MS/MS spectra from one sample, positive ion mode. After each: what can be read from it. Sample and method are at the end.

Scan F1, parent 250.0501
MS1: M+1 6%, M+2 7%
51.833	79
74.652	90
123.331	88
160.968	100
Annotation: The ion is C7H17KNO4S+. This ion alone may not settle the call. Some main peaks are unassigned, so the spectrum may be mixed. Elutes at 15.9 min. Energy setting: 35.

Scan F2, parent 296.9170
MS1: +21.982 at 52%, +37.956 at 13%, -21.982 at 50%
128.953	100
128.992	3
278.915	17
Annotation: Likely inorganic or metal-containing ion. This scan alone may not settle the call. Elutes at 16.0 min. Energy setting: 35.

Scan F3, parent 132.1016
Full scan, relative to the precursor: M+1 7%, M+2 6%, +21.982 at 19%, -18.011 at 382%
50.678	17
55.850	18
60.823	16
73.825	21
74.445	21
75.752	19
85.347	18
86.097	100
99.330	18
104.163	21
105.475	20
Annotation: The ion is C6H14NO2+. This scan alone may not settle the call. Some main peaks are unassigned, so the spectrum may be mixed. Elutes at 16.0 min. Energy setting: 35.

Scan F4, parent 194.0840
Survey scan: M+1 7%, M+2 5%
71.074	7
72.081	58 = C4H10N+
87.045	7 = C4H7O2+
123.011	30 = C3H7O3S+ loss of C4H9N
135.044	12
141.021	7
147.081	14
172.000	4
194.084	100 = C7H16NO3S+ precursor
Annotation: Ion formula probably C7H16NO3S+. Elutes at 16.0 min. Energy setting: 35.

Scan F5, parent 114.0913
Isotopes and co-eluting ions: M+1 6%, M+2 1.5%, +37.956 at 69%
70.066	100 = C4H8N+ loss of C2H4O
76.761	25
81.062	28
88.077	74 = C4H10NO+ loss of C2H2
88.289	29
91.286	26
Annotation: Ion formula probably C6H12NO+. Elutes at 16.0 min. Energy setting: 35.
Chance of each structure for C6H11NO [M+H]+: 26% 2,4,5-trimethyl-2,5-dihydro-1,3-oxazole, CC1=NC(C)OC1C; 74% not listed

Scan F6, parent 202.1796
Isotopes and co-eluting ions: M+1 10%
62.061	7 = C2H8NO+
85.010	4
90.859	3
102.092	49 = C5H12NO+
202.180	100 = C11H24NO2+ precursor
Annotation: Likely 4-Hydroxy-1-(2-hydroxyethyl)-2,2,6,6-tetramethylpiperidine, CC1(C)CC(O)CC(C)(C)N1CCO (C11H23NO2, [M+H]+). Elutes at 15.6 min. Energy setting: 35.
Chance of each structure for C11H23NO2 [M+H]+: 77% 4-Hydroxy-1-(2-hydroxyethyl)-2,2,6,6-tetramethylpiperidine, CC1(C)CC(O)CC(C)(C)N1CCO; 23% not listed

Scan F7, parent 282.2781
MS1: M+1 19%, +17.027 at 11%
54.996	29
67.055	36 = C5H7+
69.071	62 = C5H9+
71.086	43 = C5H11+
83.086	100 = C6H11+
95.086	39 = C7H11+
97.101	83 = C7H13+
111.117	45 = C8H15+
111.924	29
135.117	63 = C10H15+
182.032	37
265.252	38 = C18H33O+ loss of NH3
282.281	41 = C18H36NO+ precursor
Annotation: The ion is C18H36NO+. Likely class: Fatty Acyls. This scan alone may not settle the call. Elutes at 15.9 min. Energy setting: 35.

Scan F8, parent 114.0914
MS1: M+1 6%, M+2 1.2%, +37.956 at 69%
70.066	100 = C4H8N+ loss of C2H4O
88.076	49 = C4H10NO+ loss of C2H2
Annotation: Ion C6H12NO+, likely [M+H]+ of C6H11NO; structure open. Elutes at 15.6 min. Energy setting: 35.
Chance of each structure for C6H13NO2 [M+H-H2O]+: 16% 4-(2-Hydroxyethyl)morpholine, OCCN1CCOCC1; 84% not listed

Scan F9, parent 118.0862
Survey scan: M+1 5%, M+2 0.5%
51.875	24
66.963	24
68.496	25
74.061	100 = C3H8NO+ loss of C2H4O
Annotation: The ion is C5H12NO2+. This scan alone may not settle the call. Elutes at 15.8 min. Energy setting: 35.

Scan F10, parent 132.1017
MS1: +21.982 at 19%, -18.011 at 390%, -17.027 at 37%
51.581	11
54.578	11
75.842	15
86.061	18 = C4H8NO+ loss of C2H6O
86.097	100 = C5H12N+ loss of CH2O2
95.856	18
112.182	16
124.403	16
Annotation: Ion C6H14NO2+, likely [M+H]+ of C6H13NO2; structure open. Likely class: Carboxylic acids and derivatives. Elutes at 15.6 min. Energy setting: 35.
Chance of each structure for C6H13NO2 [M+H]+: 27% Leucine, CC(C)CC(N)C(=O)O; 5% Isoleucine, CCC(C)C(N)C(=O)O; 68% not listed

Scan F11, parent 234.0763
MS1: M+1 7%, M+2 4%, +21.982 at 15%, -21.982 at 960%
112.073	15 = C4H11NNaO+
144.993	100 = C3H6NaO3S+ loss of C4H11NO
155.071	5
163.004	6 = C3H8NaO4S+ loss of C4H9N
173.081	9
217.107	13
234.075	34 = C7H17NNaO4S+ precursor
Annotation: [M+Na]+ of C7H17NO4S; best candidate, uncertain: C[N+](C)(CCO)CCCS(=O)(=O)[O-]. Likely class: Organic sulfonic acids and derivatives. Elutes at 15.9 min. Energy setting: 35.
Chance of each structure for C7H17NO4S [M+Na]+: 58% C[N+](C)(CCO)CCCS(=O)(=O)[O-]; 42% not listed

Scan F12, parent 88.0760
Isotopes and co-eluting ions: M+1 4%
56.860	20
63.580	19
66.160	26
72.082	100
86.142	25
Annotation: The ion is C4H10NO+. This scan alone may not settle the call. Elutes at 15.9 min. Energy setting: 35.

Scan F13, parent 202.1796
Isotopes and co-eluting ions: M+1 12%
62.061	8 = C2H8NO+
62.940	3
101.973	4
102.092	45 = C5H12NO+
143.031	6
202.180	100 = C11H24NO2+ precursor
Annotation: Likely 4-Hydroxy-1-(2-hydroxyethyl)-2,2,6,6-tetramethylpiperidine, CC1(C)CC(O)CC(C)(C)N1CCO (C11H23NO2, [M+H]+). Elutes at 16.0 min. Energy setting: 35.
Chance of each structure for C11H23NO2 [M+H]+: 76% 4-Hydroxy-1-(2-hydroxyethyl)-2,2,6,6-tetramethylpiperidine, CC1(C)CC(O)CC(C)(C)N1CCO; 24% not listed

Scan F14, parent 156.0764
52.804	12
56.789	13
60.023	14
67.285	14
94.339	18
110.072	100 = C5H8N3+ loss of CH2O2
156.077	29 = C6H10N3O2+ precursor
Annotation: Ion C6H10N3O2+, likely [M+H]+ of C6H9N3O2; structure open. This scan alone may not settle the call. The spectrum may be mixed. Elutes at 15.8 min. Energy setting: 35.
Chance of each structure for C6H9N3O2 [M+H]+: 30% histidine, NC(Cc1c[nH]cn1)C(=O)O; 4% 3-(1-Pyrazolyl)-alanine, NC(Cn1cccn1)C(=O)O; 3% Cc1ncc(N)n1CC(=O)O (in silico); 63% not listed

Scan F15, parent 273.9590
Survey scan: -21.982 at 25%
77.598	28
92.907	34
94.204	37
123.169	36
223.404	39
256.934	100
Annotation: Ion formula probably C12H4Cl2FNNa+. This scan alone may not settle the call. Some main peaks are unassigned, so the spectrum may be mixed. Elutes at 15.8 min. Energy setting: 35.

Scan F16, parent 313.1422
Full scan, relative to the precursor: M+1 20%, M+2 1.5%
91.055	100 = C7H7+
144.928	7
149.023	40 = C8H5O3+
193.134	4
Annotation: [M+H]+ of C19H20O4; probably Benzyl butyl phthalate, CCCCOC(=O)c1ccccc1C(=O)OCc1ccccc1 or a near isomer. Likely class: Benzene and substituted derivatives. Elutes at 15.9 min. Energy setting: 35.
Chance of each structure for C19H20O4 [M+H]+: 86% Benzyl butyl phthalate, CCCCOC(=O)c1ccccc1C(=O)OCc1ccccc1; 14% not listed

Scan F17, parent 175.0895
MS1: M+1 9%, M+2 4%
60.056	14
66.890	5
70.066	23 = C4H8N+
88.022	99 = C3H6NS+ loss of C4H9NO
113.859	5
116.071	28
130.032	100 = C5H8NOS+ loss of C2H7N
130.098	18
158.093	12
Annotation: [M+H]+ of C7H14N2OS; best candidate, uncertain: N,N-dimethylmorpholine-4-carbothioamide, CN(C)C(=S)N1CCOCC1. Elutes at 15.7 min. Energy setting: 35.
Chance of each structure for C7H14N2OS [M+H]+: 55% N,N-dimethylmorpholine-4-carbothioamide, CN(C)C(=S)N1CCOCC1; 45% not listed

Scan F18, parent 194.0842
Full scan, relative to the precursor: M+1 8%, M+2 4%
54.028	3
58.066	4 = C3H8N+
59.958	3
72.081	61 = C4H10N+
87.044	4 = C4H7O2+
92.121	4
95.957	4
123.011	27 = C3H7O3S+ loss of C4H9N
135.045	15
141.021	7
147.080	25
194.084	100 = C7H16NO3S+ precursor
Annotation: Ion formula probably C7H16NO3S+. Elutes at 15.6 min. Energy setting: 35.

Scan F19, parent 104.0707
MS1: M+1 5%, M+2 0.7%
57.034	19 = C3H5O+ loss of CH5NO
58.066	9 = C3H8N+ loss of CH2O2
71.942	8
86.060	100 = C4H8NO+ loss of H2O
104.071	74 = C4H10NO2+ precursor
Annotation: [M+H]+ of C4H9NO2; best candidate, uncertain: 3-aminoisobutanoic acid, CC(CN)C(=O)O. Elutes at 15.7 min. Energy setting: 35.
Chance of each structure for C4H9NO2 [M+H]+: 62% 3-aminoisobutanoic acid, CC(CN)C(=O)O; 38% not listed

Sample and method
Organism or sample type: Mus musculus
Mass spectrometer: Thermo Q Exactive Orbitrap
Run details: health: diabetic pregnancy (hyperglycemic); material: maternal serum; time: embryonic day 12; genotype: Akita diabetic dam; treatment: 13C-glucose infusion of dam for 3 hours
Dataset: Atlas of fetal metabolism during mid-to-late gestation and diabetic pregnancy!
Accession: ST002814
